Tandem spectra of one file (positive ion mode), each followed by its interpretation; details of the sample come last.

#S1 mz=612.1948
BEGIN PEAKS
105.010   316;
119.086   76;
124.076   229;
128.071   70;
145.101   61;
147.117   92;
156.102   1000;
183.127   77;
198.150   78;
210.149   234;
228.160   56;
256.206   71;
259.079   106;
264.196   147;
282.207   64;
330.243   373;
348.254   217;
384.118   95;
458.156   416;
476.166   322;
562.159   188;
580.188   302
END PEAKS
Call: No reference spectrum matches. Formula: undetermined. Fragments with one fitting formula: 156.102 C8H14NO2+, 147.117 C11H15+, 145.101 C11H13+, 128.071 C6H10NO2+, 124.076 C7H10NO+, 119.086 C9H11+. tR 12.0 min.

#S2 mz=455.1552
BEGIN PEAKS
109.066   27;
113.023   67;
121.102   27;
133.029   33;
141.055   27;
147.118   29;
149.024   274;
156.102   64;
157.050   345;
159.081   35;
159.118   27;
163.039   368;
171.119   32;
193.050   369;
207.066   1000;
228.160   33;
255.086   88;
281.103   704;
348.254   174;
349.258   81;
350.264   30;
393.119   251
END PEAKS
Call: Likely formula C21H26O11 ([M+H]+, ion C21H27O11+). tR 12.2 min.
Peaks:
113.023 C5H5O3+
149.024 C8H5O3+
157.050 C7H9O4+
163.039 C9H7O3+
193.050 C10H9O4+
207.066 C11H11O4+
255.086 C12H15O6+
281.103 C14H17O6+
393.119 C19H21O9+ (loss of C2H6O2)

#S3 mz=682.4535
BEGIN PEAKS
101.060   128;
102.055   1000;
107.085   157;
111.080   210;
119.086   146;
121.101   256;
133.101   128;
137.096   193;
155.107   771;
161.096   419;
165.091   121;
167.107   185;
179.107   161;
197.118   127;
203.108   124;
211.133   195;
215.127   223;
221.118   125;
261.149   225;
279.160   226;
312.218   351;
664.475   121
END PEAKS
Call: Tentative composition C37H64NO10+. tR 12.7 min.
Peaks:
101.060 C5H9O2+
102.055 C4H8NO2+
107.085 C8H11+
111.080 C7H11O+
119.086 C9H11+
121.101 C9H13+
133.101 C10H13+
137.096 C9H13O+
155.107 C9H15O2+
161.096 C11H13O+
165.091 C10H13O2+
167.107 C10H15O2+
179.107 C11H15O2+
197.118 C11H17O3+
203.108 C13H15O2+
211.133 C12H19O3+
215.127 C11H19O4+
221.118 C13H17O3+
261.149 C16H21O3+
312.218 C17H30NO4+

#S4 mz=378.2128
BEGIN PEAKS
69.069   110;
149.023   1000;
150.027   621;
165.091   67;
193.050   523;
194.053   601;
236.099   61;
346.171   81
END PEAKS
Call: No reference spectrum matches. Formula: undetermined. Fragments with one fitting formula: 165.091 C10H13O2+, 69.069 C5H9+. tR 13.1 min.

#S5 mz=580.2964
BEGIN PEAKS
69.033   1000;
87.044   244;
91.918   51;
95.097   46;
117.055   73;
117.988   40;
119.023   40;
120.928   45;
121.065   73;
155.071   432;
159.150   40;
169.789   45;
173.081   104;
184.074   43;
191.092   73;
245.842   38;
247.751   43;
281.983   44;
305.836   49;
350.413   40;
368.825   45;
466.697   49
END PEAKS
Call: Likely formula C26H42O13 ([M+NH4]+, ion C26H46NO13+). tR 13.2 min.
Peaks:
69.033 C4H5O+
87.044 C4H7O2+
117.055 C5H9O3+
121.065 C8H9O+
155.071 C8H11O3+
173.081 C8H13O4+
191.092 C8H15O5+
Candidates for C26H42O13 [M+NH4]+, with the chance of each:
21% CCOC(=O)CC(C)OC(=O)CC(C)OC(=O)CC(C)OC(=O)CC(C)OC(=O)CC(C)OC(=O)CC(C)O (in silico)
79% something else

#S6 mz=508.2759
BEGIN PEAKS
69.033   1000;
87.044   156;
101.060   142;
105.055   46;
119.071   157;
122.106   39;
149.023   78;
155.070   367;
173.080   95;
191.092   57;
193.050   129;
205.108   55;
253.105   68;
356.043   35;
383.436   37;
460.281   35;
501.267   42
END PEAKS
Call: Likely formula C23H38O11 ([M+NH4]+, ion C23H42NO11+). tR 13.9 min.
Peaks:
69.033 C4H5O+
87.044 C4H7O2+
101.060 C5H9O2+
105.055 C4H9O3+
119.071 C5H11O3+
149.023 C8H5O3+
155.070 C8H11O3+
173.080 C8H13O4+
191.092 C8H15O5+
193.050 C10H9O4+
205.108 C9H17O5+
Candidates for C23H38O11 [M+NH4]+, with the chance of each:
12% CCOC(=O)CC(C)OC(=O)CC(C)OC(=O)CC(C)OC(=O)CC(C)OC(=O)CC(C)OC (in silico)
7% CC(O)CC(=O)OC(C)CC(=O)OC(C)CC(=O)OC(C)CC(=O)OC(C)CC(=O)OC(C)C (in silico)
81% something else

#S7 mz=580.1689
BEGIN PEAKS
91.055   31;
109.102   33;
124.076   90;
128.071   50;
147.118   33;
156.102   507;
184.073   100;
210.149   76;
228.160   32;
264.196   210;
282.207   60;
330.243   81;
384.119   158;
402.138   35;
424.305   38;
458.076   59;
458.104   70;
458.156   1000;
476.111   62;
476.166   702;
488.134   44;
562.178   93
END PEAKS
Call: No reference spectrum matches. Formula: undetermined. Fragments with one fitting formula: 156.102 C8H14NO2+, 124.076 C7H10NO+. tR 14.3 min.

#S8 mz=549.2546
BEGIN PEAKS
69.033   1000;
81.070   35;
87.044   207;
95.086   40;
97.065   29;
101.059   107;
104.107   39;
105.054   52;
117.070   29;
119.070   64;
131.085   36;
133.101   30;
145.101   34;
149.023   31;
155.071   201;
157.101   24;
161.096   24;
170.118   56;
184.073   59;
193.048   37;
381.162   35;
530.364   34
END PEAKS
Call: Tentative composition C25H41O13+. tR 15.5 min.
Peaks:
69.033 C4H5O+
87.044 C4H7O2+
95.086 C7H11+
101.059 C5H9O2+
105.054 C4H9O3+
119.070 C5H11O3+
155.071 C8H11O3+
Candidates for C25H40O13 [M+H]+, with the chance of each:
17% COC(=O)CC(C)OC(=O)CC(C)OC(=O)CC(C)OC(=O)CC(C)OC(=O)CC(C)OC(=O)CC(C)O (in silico)
83% something else

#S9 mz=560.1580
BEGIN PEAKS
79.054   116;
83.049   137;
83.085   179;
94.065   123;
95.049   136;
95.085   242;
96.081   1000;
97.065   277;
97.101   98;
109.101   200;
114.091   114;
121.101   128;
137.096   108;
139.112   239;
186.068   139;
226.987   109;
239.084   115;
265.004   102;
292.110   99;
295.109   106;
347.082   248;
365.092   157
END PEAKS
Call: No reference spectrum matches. Formula: undetermined. Fragments with one fitting formula: 139.112 C9H15O+, 137.096 C9H13O+, 121.101 C9H13+, 114.091 C6H12NO+, 109.101 C8H13+, 97.101 C7H13+, 97.065 C6H9O+, 96.081 C6H10N+, 95.085 C7H11+, 95.049 C6H7O+, 94.065 C6H8N+, 83.085 C6H11+, 83.049 C5H7O+, 79.054 C6H7+. tR 15.7 min.

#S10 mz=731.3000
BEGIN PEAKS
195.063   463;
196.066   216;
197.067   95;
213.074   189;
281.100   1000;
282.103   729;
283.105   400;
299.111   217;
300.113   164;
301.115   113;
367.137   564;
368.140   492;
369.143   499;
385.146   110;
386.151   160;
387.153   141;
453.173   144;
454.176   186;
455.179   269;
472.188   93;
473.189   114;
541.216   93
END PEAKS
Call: Tentative composition C32H50NaO17+. What was isolated is the M+2 isotope of that ion. tR 15.9 min.

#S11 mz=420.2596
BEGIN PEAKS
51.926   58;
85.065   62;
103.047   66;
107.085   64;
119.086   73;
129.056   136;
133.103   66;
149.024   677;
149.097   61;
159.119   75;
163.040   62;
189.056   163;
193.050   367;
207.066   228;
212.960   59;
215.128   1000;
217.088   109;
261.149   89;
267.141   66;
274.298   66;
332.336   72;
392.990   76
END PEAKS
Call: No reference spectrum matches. Formula: undetermined. Fragments with one fitting formula: 119.086 C9H11+, 107.085 C8H11+, 85.065 C5H9O+. tR 16.0 min.

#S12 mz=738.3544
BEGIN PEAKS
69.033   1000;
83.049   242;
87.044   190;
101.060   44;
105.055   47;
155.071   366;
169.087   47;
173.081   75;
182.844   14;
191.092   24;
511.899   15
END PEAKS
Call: Likely formula C33H52O17 ([M+NH4]+, ion C33H56NO17+). tR 16.7 min.
Peaks:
69.033 C4H5O+
83.049 C5H7O+
87.044 C4H7O2+
101.060 C5H9O2+
105.055 C4H9O3+
155.071 C8H11O3+
169.087 C9H13O3+
173.081 C8H13O4+
Candidates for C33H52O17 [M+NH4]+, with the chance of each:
20% COC(=O)CC(C)OC(=O)CC(C)OC(=O)CC(C)OC(=O)CC(C)OC(=O)CC(C)OC(=O)CC(C)OC(=O)CC(C)OC(=O)CC(C)O (in silico)
80% something else

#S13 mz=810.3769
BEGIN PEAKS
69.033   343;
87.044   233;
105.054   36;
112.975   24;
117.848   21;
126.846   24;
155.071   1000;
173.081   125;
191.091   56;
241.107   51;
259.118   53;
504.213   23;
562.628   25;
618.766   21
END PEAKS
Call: [M+NH4]+ of C36H56O19, probably CC(O)CC(=O)OC(C)CC(=O)OC(C)CC(=O)OC(C)CC(=O)OC(C)CC(=O)OC(C)CC(=O)OC(C)CC(=O)OC(C)CC(=O)OC(C)CC(=O)O. tR 17.0 min.
Peaks:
69.033 C4H5O+
87.044 C4H7O2+
155.071 C8H11O3+
173.081 C8H13O4+
191.091 C8H15O5+
241.107 C12H17O5+
259.118 C12H19O6+
Candidates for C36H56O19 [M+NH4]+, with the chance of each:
74% CC(O)CC(=O)OC(C)CC(=O)OC(C)CC(=O)OC(C)CC(=O)OC(C)CC(=O)OC(C)CC(=O)OC(C)CC(=O)OC(C)CC(=O)OC(C)CC(=O)O
26% something else

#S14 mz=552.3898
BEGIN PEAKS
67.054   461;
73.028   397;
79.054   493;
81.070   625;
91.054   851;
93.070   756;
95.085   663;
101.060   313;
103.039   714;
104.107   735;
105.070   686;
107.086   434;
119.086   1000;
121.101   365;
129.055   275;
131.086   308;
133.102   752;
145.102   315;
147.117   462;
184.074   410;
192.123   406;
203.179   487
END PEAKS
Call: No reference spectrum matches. Candidate ion formulas, none certain: C31H54NO7+ (100% of fragment height). Assuming C31H54NO7+: main product ions: 203.179 C15H23+, 192.123 C8H18NO4+, 147.117 C11H15+, 145.102 C11H13+, 133.102 C10H13+, 131.086 C10H11+, 129.055 C6H9O3+, 121.101 C9H13+, 119.086 C9H11+, 107.086 C8H11+, 105.070 C8H9+, 104.107 C5H14NO+, 103.039 C4H7O3+, 101.060 C5H9O2+, 95.085 C7H11+, 93.070 C7H9+, 91.054 C7H7+, 81.070 C6H9+, 79.054 C6H7+, 73.028 C3H5O2+, 67.054 C5H7+. tR 17.3 min.

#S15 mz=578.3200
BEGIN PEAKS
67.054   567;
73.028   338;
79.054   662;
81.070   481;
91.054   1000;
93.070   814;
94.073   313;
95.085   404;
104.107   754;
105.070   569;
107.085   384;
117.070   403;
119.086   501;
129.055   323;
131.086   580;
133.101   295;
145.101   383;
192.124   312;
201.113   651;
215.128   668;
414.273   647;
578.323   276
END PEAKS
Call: Tentative composition C28H44N5O8+. This spectrum alone may not be enough to confirm it. tR 17.3 min.
Peaks:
67.054 C5H7+
73.028 C3H5O2+
79.054 C6H7+
81.070 C6H9+
91.054 C7H7+
93.070 C7H9+
95.085 C7H11+
104.107 C5H14NO+
105.070 C8H9+
107.085 C8H11+
117.070 C9H9+
119.086 C9H11+
129.055 C6H9O3+
131.086 C10H11+
133.101 C10H13+
145.101 C11H13+
215.128 C11H19O4+
578.323 C28H44N5O8+ (precursor)

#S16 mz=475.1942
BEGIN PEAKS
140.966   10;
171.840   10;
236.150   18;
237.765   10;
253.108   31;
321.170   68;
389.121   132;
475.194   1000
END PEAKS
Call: Tentative composition C23H32NaO9+. This scan alone may not settle the call. tR 17.3 min.
Peaks:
140.966 CHO8+
253.108 C13H17O5+
321.170 C18H25O5+
389.121 C18H22NaO8+ (loss of C5H10O)
475.194 C23H32NaO9+ (precursor)

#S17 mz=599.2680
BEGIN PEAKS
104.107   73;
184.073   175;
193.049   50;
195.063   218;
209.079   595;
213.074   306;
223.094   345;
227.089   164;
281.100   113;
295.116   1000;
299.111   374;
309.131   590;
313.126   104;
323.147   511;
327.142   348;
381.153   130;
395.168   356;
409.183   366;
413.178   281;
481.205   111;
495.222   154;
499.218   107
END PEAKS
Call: Likely formula C27H44O13 ([M+Na]+, ion C27H44NaO13+). tR 17.5 min.
Peaks:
184.073 C9H12O4+•
193.049 C10H9O4+
195.063 C8H12NaO4+
209.079 C9H14NaO4+
213.074 C8H14NaO5+
223.094 C10H16NaO4+
227.089 C9H16NaO5+
281.100 C12H18NaO6+
295.116 C13H20NaO6+
299.111 C12H20NaO7+
309.131 C14H22NaO6+
313.126 C13H22NaO7+
323.147 C15H24NaO6+
327.142 C14H24NaO7+
381.153 C17H26NaO8+
395.168 C18H28NaO8+
409.183 C19H30NaO8+
413.178 C18H30NaO9+
481.205 C22H34NaO10+
499.218 C24H35O11+

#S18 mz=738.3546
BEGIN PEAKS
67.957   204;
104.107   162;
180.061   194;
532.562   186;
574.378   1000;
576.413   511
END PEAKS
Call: Tentative composition C33H56NO17+. This scan alone may not settle the call. tR 17.7 min.

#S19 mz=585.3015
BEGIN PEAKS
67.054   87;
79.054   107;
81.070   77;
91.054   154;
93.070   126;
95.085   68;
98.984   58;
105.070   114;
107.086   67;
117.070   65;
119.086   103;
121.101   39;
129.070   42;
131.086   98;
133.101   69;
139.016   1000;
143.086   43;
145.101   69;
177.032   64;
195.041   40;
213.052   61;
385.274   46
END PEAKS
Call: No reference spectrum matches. Formula: undetermined. Fragments with one fitting formula: 145.101 C11H13+, 133.101 C10H13+, 131.086 C10H11+, 119.086 C9H11+, 117.070 C9H9+, 107.086 C8H11+, 105.070 C8H9+, 95.085 C7H11+, 93.070 C7H9+, 91.054 C7H7+, 81.070 C6H9+, 79.054 C6H7+, 67.054 C5H7+. tR 17.9 min.

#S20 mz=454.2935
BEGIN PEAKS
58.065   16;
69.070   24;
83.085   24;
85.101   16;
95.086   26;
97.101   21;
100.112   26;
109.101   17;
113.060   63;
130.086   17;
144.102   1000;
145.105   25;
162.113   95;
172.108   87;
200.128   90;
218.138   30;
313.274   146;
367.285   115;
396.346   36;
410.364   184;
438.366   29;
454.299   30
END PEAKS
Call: Likely formula C21H44NO7P ([M+H]+, ion C21H45NO7P+). tR 18.0 min.
Peaks:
113.060 C6H9O2+
144.102 C7H14NO2+
162.113 C7H16NO3+
200.128 C10H18NO3+
313.274 C19H37O3+

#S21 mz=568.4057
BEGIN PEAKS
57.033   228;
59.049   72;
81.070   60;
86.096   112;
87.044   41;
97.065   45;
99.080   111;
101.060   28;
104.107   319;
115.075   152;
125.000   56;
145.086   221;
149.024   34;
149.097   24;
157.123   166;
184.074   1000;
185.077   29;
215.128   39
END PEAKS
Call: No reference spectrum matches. Formula: undetermined. Fragments with one fitting formula: 157.123 C9H17O2+, 145.086 C7H13O3+, 115.075 C6H11O2+, 104.107 C5H14NO+, 99.080 C6H11O+, 86.096 C5H12N+, 81.070 C6H9+, 59.049 C3H7O+, 57.033 C3H5O+. tR 18.1 min.

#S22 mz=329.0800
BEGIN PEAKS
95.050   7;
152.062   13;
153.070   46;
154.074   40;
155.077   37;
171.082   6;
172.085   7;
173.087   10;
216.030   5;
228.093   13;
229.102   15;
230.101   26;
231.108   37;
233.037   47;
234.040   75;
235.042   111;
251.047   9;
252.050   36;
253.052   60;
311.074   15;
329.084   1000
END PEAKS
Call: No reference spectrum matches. Candidate ion formulas, none certain: C13H17N2O6S+ (67% of fragment height). Fragments with one fitting formula: 153.070 C12H9+, 95.050 C6H7O+. tR 18.4 min.

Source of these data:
Source given for the study: environmental samples
Acquired on: Q Exactive
Preparation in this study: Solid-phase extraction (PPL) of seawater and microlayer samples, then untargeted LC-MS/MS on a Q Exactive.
Material: total organic matter
Setting: seaspray mesocosm
Extract: solid-phase extraction (PPL)
Title: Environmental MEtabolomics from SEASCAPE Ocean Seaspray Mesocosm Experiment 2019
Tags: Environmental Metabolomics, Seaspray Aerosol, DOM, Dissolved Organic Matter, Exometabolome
